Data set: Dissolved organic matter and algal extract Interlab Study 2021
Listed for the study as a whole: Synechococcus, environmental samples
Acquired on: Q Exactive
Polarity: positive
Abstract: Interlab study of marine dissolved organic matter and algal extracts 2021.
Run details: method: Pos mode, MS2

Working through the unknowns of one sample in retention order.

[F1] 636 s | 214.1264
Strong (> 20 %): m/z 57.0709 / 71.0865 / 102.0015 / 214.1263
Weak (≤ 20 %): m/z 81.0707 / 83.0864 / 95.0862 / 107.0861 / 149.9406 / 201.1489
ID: Likely Octhilinone, CCCCCCCCn1sccc1=O (C11H19NOS, [M+H]+).
Peak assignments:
57.0709 C4H9+
71.0865 C5H11+
81.0707 C6H9+
83.0864 C6H11+
95.0862 C7H11+
102.0015 C3H4NOS+
107.0861 C8H11+
214.1263 precursor
Chance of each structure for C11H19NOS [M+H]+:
88% Octhilinone, CCCCCCCCn1sccc1=O
12% something else

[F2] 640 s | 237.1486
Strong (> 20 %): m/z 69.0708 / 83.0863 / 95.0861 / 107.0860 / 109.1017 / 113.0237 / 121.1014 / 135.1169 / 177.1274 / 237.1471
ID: The ion is C14H21O3+. A better scan would help confirm this.
Peak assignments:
69.0708 C5H9+
83.0863 C6H11+
95.0861 C7H11+
107.0860 C8H11+
109.1017 C8H13+
113.0237 C5H5O3+
135.1169 C10H15+
177.1274 C12H17O+ (C2H4O2 lost)

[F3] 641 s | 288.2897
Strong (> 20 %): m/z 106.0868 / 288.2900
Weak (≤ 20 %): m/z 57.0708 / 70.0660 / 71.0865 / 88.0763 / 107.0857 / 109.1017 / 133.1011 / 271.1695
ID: The ion is C17H38NO2+. A better scan would help confirm this.
Peak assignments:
57.0708 C4H9+
71.0865 C5H11+
107.0857 C8H11+
109.1017 C8H13+
288.2900 precursor

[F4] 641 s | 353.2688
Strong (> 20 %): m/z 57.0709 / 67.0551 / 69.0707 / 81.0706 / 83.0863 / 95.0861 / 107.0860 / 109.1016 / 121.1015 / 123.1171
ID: Tentative composition C21H37O4+.
Peak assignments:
57.0709 C4H9+
67.0551 C5H7+
69.0707 C5H9+
81.0706 C6H9+
83.0863 C6H11+
95.0861 C7H11+
107.0860 C8H11+
109.1016 C8H13+
123.1171 C9H15+

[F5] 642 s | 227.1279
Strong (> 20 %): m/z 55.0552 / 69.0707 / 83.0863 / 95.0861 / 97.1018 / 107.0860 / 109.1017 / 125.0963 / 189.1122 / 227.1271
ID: Neutral losses: C5H8O4 to 95.0861. Fragments with one fitting formula: 109.1017 C8H13+, 107.0860 C8H11+, 97.1018 C7H13+, 95.0861 C7H11+, 83.0863 C6H11+, 69.0707 C5H9+, 55.0552 C4H7+. Candidate ion formulas, none certain: C12H19O4+ (93% of fragment height).

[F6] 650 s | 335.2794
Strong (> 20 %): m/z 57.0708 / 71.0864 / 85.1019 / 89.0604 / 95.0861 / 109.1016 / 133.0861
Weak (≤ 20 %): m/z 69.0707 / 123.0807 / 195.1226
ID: [M+H]+ of C18H38O5; a weak lead is 2-[2-[2-(2-decoxyethoxy)ethoxy]ethoxy]ethanol, CCCCCCCCCCOCCOCCOCCOCCO or something close to it. Class: Organooxygen compounds. A better scan would help confirm this.
Peak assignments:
57.0708 C4H9+
69.0707 C5H9+
71.0864 C5H11+
85.1019 C6H13+
95.0861 C7H11+
109.1016 C8H13+
Chance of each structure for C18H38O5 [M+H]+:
53% 2-[2-[2-(2-decoxyethoxy)ethoxy]ethoxy]ethanol, CCCCCCCCCCOCCOCCOCCOCCO
47% something else

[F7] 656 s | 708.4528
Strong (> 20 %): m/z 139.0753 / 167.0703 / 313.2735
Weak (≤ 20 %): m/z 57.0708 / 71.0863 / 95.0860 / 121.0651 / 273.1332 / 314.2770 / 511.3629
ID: C35H66NO13+; most likely C35H62O13 as [M+NH4]+. No structure assigned.
Peak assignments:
57.0708 C4H9+
71.0863 C5H11+
95.0860 C7H11+
121.0651 C8H9O+
139.0753 C8H11O2+
167.0703 C9H11O3+
273.1332 C13H21O6+
511.3629 C29H51O7+

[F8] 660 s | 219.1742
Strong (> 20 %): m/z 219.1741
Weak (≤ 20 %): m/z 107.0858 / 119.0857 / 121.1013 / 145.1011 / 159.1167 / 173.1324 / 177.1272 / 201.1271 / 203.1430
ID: Tentative composition C15H23O+.
Peak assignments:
107.0858 C8H11+
119.0857 C9H11+
145.1011 C11H13+ (C4H10O lost)
173.1324 C13H17+ (C2H6O lost)
219.1741 precursor

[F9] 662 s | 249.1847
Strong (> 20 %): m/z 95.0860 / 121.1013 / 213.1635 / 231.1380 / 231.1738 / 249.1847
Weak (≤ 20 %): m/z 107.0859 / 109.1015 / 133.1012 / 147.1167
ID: The ion is C16H25O2+.
Peak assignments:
95.0860 C7H11+
107.0859 C8H11+
109.1015 C8H13+
249.1847 precursor

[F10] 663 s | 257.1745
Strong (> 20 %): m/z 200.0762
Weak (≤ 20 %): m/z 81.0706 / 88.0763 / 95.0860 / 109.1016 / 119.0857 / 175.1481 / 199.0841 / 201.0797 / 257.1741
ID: The ion is C14H25O4+.

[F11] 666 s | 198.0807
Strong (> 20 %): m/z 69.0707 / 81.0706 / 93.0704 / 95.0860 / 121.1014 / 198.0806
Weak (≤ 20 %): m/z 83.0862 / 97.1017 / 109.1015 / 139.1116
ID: C7H12N5S+; most likely C7H11N5S as [M+H]+. No structure assigned.
Chance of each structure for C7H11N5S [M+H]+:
46% 2-N-cyclopropyl-6-methylsulfanyl-1,3,5-triazine-2,4-diamine, CSc1nc(N)nc(NC2CC2)n1
7% 6-methylsulfanyl-2-N-prop-2-enyl-1,3,5-triazine-2,4-diamine, C=CCNc1nc(N)nc(SC)n1
47% something else

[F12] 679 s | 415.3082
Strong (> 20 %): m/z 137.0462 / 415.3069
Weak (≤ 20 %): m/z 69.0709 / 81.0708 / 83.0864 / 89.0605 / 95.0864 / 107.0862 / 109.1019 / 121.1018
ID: Fragments with one fitting formula: 109.1019 C8H13+, 107.0862 C8H11+, 95.0864 C7H11+, 89.0605 C4H9O2+, 81.0708 C6H9+, 69.0709 C5H9+.

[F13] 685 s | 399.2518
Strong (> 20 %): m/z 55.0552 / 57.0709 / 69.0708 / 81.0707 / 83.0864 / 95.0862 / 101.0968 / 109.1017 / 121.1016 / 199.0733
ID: [M+H]+ of C18H39O7P; best candidate, uncertain: Tri(butoxyethyl)phosphate, CCCCOCCOP(=O)(OCCOCCCC)OCCOCCCC.
Peak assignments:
55.0552 C4H7+
57.0709 C4H9+
69.0708 C5H9+
81.0707 C6H9+
83.0864 C6H11+
95.0862 C7H11+
101.0968 C6H13O+
109.1017 C8H13+
199.0733 C6H16O5P+
Chance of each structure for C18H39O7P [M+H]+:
66% Tri(butoxyethyl)phosphate, CCCCOCCOP(=O)(OCCOCCCC)OCCOCCCC
3% tris[2-(2-methylpropoxy)ethyl] phosphate, CC(C)COCCOP(=O)(OCCOCC(C)C)OCCOCC(C)C
3% tris(2-butan-2-yloxyethyl) phosphate, CCC(C)OCCOP(=O)(OCCOC(C)CC)OCCOC(C)CC
28% something else

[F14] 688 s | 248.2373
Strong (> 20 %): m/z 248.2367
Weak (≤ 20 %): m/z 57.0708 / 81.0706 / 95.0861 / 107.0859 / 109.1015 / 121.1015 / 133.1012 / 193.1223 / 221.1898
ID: Fragments with one fitting formula: 109.1015 C8H13+, 107.0859 C8H11+, 95.0861 C7H11+, 81.0706 C6H9+, 57.0708 C4H9+.

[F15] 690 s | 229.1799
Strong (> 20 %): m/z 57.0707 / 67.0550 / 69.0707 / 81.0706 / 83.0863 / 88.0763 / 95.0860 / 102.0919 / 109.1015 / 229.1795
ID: C13H25O3+; most likely C13H24O3 as [M+H]+. No structure assigned.
Peak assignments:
57.0707 C4H9+
67.0550 C5H7+
69.0707 C5H9+
81.0706 C6H9+
83.0863 C6H11+
95.0860 C7H11+
109.1015 C8H13+
229.1795 precursor

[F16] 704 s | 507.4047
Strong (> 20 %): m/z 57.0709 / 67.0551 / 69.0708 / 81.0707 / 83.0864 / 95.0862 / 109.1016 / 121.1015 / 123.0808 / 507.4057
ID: Tentative composition C31H55O5+.
Peak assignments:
57.0709 C4H9+
67.0551 C5H7+
69.0708 C5H9+
81.0707 C6H9+
83.0864 C6H11+
95.0862 C7H11+
109.1016 C8H13+
507.4057 precursor

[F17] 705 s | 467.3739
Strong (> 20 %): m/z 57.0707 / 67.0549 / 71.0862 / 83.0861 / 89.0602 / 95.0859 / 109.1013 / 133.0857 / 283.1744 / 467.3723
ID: Fragments with one fitting formula: 109.1013 C8H13+, 95.0859 C7H11+, 89.0602 C4H9O2+, 83.0861 C6H11+, 71.0862 C5H11+, 67.0549 C5H7+, 57.0707 C4H9+. Often a marker: 89.0602 (polyethylene glycol unit); isomers are possible.

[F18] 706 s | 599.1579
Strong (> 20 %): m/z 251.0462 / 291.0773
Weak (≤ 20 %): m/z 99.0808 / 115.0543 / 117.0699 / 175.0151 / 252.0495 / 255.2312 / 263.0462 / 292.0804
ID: Tentative composition C30H33O9P2+. A better scan would help confirm this.
Peak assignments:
99.0808 C6H11O+
115.0543 C9H7+
117.0699 C9H9+
251.0462 C5H17O7P2+
263.0462 C6H17O7P2+
291.0773 C8H21O7P2+
Chance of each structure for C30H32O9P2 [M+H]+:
7% CC(COP(=O)(Oc1ccccc1)Oc1ccccc1)OC(C)COP(=O)(Oc1ccccc1)Oc1ccccc1
4% O=P(OCCCOCCCOP(=O)(Oc1ccccc1)Oc1ccccc1)(Oc1ccccc1)Oc1ccccc1 (in silico)
3% CC(COCC(C)OP(=O)(Oc1ccccc1)Oc1ccccc1)OP(=O)(Oc1ccccc1)Oc1ccccc1 (in silico)
86% something else

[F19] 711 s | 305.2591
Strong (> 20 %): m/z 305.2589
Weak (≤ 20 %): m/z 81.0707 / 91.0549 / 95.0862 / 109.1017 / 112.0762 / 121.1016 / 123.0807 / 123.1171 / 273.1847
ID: Fragments with one fitting formula: 123.1171 C9H15+, 109.1017 C8H13+, 95.0862 C7H11+, 91.0549 C7H7+, 81.0707 C6H9+. Often a marker: 91.0549 (benzyl or tropylium); isomers are possible. Candidate ion formulas, none certain: C19H33N2O+ (95% of fragment height).

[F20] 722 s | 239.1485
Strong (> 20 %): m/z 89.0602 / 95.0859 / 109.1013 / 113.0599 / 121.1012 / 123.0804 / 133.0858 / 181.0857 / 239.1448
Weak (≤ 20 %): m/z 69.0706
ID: [M+H]+ of C10H22O6; best candidate, uncertain: pentaethylene glycol, OCCOCCOCCOCCOCCO.
Peak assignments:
69.0706 C5H9+
89.0602 C4H9O2+
95.0859 C7H11+
109.1013 C8H13+
113.0599 C6H9O2+
Chance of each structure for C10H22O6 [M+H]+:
55% pentaethylene glycol, OCCOCCOCCOCCOCCO
45% something else

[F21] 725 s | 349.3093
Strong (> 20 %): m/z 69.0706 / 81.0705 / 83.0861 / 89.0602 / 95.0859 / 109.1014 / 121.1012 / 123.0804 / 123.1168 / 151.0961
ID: Fragments with one fitting formula: 123.1168 C9H15+, 109.1014 C8H13+, 95.0859 C7H11+, 89.0602 C4H9O2+, 83.0861 C6H11+, 81.0705 C6H9+, 69.0706 C5H9+. Often a marker: 89.0602 (polyethylene glycol unit); isomers are possible.

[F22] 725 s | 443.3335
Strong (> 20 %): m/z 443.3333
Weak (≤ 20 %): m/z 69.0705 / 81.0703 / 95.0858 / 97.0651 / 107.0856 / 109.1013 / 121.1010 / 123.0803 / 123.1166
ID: Fragments with one fitting formula: 109.1013 C8H13+, 107.0856 C8H11+, 95.0858 C7H11+, 81.0703 C6H9+, 69.0705 C5H9+.

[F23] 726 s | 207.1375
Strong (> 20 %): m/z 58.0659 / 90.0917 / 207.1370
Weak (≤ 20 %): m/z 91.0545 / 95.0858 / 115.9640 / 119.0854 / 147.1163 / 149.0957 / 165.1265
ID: The ion is C13H19O2+. Possibly formed in the source. Much of the strong signal is not assigned to this ion.

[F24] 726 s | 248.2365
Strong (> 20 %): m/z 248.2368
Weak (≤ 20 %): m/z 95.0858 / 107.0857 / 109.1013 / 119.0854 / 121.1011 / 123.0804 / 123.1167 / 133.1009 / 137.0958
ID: Fragments with one fitting formula: 123.1167 C9H15+, 119.0854 C9H11+, 109.1013 C8H13+, 107.0857 C8H11+, 95.0858 C7H11+.

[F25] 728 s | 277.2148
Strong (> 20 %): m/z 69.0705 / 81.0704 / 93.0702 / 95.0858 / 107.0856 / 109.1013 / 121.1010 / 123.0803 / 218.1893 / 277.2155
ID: Fragments with one fitting formula: 109.1013 C8H13+, 107.0856 C8H11+, 95.0858 C7H11+, 93.0702 C7H9+, 81.0704 C6H9+, 69.0705 C5H9+. Candidate ion formulas, none certain: C16H30NaO2+ (77% of fragment height).

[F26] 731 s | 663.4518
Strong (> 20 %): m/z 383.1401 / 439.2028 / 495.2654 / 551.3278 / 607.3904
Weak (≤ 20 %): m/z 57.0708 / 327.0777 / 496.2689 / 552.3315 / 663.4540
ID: Neutral losses: C4H8 to 607.3904. Fragments with one fitting formula: 57.0708 C4H9+.

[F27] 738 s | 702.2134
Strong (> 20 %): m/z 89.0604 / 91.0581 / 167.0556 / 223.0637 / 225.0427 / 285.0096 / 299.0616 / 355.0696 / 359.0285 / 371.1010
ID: Reads as siloxane background ion.

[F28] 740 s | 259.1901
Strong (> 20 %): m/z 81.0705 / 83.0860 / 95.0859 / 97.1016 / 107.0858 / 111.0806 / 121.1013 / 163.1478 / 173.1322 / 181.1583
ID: C14H27O4+; most likely C14H26O4 as [M+H]+. No structure assigned.
Peak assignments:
81.0705 C6H9+
83.0860 C6H11+
95.0859 C7H11+
97.1016 C7H13+
107.0858 C8H11+
111.0806 C7H11O+
Chance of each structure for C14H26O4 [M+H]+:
20% 12-acetyloxydodecanoic acid, CC(=O)OCCCCCCCCCCCC(=O)O
80% something else

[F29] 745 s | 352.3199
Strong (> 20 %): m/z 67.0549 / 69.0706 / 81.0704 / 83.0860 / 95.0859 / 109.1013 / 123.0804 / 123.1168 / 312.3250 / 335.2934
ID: Neutral losses: NH3 to 335.2934. Fragments with one fitting formula: 123.1168 C9H15+, 109.1013 C8H13+, 95.0859 C7H11+, 83.0860 C6H11+, 81.0704 C6H9+, 69.0706 C5H9+, 67.0549 C5H7+. Candidate ion formulas, none certain: C20H43NNaO2+ (84% of fragment height).

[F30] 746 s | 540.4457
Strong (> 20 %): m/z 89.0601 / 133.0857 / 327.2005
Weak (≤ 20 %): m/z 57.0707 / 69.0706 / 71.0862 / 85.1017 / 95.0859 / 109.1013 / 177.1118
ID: Tentative composition C28H62NO8+. A better scan would help confirm this.
Peak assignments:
57.0707 C4H9+
69.0706 C5H9+
71.0862 C5H11+
85.1017 C6H13+
95.0859 C7H11+
109.1013 C8H13+
Chance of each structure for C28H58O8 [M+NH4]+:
32% CCCCCCCCCCCCCCOCCOCCOCCOCCOCCOCCOCCO
68% something else

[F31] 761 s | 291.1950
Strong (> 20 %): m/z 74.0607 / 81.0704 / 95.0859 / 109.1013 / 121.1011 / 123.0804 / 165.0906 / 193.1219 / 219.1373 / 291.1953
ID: The ion is C18H27O3+.
Peak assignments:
81.0704 C6H9+
95.0859 C7H11+
109.1013 C8H13+
291.1953 precursor

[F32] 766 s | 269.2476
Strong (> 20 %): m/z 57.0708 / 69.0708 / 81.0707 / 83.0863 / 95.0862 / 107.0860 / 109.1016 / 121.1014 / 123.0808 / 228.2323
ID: C17H33O2+; most likely C17H32O2 as [M+H]+. No structure assigned.
Peak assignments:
57.0708 C4H9+
69.0708 C5H9+
81.0707 C6H9+
83.0863 C6H11+
95.0862 C7H11+
107.0860 C8H11+
109.1016 C8H13+

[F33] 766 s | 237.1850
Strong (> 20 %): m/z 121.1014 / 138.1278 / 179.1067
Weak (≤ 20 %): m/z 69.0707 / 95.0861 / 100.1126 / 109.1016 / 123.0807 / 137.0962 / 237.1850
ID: C15H25O2+; most likely C15H24O2 as [M+H]+. No structure assigned. Much of the strong signal is not assigned to this ion.

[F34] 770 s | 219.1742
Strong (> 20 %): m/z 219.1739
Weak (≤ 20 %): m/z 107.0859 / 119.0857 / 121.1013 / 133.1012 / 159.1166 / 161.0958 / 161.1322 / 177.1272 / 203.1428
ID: Neutral losses: C3H6 to 177.1272. Fragments with one fitting formula: 119.0857 C9H11+, 107.0859 C8H11+.
